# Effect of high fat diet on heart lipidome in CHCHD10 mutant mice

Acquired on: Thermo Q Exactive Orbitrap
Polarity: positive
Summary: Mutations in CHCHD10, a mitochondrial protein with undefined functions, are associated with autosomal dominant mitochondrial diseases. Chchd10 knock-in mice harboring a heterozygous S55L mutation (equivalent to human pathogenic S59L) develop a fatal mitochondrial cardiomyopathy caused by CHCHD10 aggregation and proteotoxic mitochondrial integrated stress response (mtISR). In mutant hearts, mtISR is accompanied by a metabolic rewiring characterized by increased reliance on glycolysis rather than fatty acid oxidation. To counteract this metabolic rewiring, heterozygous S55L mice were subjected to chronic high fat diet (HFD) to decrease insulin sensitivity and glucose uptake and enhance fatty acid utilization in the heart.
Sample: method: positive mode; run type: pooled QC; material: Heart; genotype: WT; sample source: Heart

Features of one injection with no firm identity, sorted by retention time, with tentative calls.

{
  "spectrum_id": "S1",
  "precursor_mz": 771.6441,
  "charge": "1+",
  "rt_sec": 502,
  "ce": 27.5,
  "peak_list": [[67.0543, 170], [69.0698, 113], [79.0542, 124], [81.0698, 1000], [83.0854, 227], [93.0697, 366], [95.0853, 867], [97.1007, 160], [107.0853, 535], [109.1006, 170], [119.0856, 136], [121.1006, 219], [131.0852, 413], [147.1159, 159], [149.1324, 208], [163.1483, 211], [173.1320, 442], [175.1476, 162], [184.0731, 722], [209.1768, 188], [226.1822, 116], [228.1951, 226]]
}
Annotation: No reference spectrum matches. No formula scored well. Small ions: 173.1320 C13H17+, 163.1483 C12H19+, 149.1324 C11H17+, 131.0852 C10H11+, 121.1006 C9H13+, 119.0856 C9H11+, 109.1006 C8H13+, 107.0853 C8H11+, 97.1007 C7H13+, 95.0853 C7H11+, 93.0697 C7H9+, 83.0854 C6H11+, 81.0698 C6H9+, 79.0542 C6H7+, 69.0698 C5H9+, 67.0543 C5H7+.

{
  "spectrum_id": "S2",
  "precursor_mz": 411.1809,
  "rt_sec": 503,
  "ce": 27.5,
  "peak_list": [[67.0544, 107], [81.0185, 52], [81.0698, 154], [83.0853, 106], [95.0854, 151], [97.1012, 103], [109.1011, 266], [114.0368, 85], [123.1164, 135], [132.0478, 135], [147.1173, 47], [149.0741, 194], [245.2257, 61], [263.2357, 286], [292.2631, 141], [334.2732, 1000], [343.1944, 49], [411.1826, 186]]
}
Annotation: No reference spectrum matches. No formula scored well. Small ions: 123.1164 C9H15+, 109.1011 C8H13+, 97.1012 C7H13+, 95.0854 C7H11+, 83.0853 C6H11+, 81.0698 C6H9+, 67.0544 C5H7+. The spectrum may be mixed.

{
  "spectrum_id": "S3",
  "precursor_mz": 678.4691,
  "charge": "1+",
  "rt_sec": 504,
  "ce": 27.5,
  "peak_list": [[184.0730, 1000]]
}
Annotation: Tentatively the lipid PC 27:1;O (C35H68NO9P, [M+H]+). This ion alone may not settle the call.
